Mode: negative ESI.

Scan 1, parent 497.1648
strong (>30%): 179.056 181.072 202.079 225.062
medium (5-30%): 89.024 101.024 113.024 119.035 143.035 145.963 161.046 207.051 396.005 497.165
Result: Likely formula C26H27NO9 ([M-H]-, ion C26H26NO9-). The selected precursor is its M+1 isotope peak. (p = 0.85).
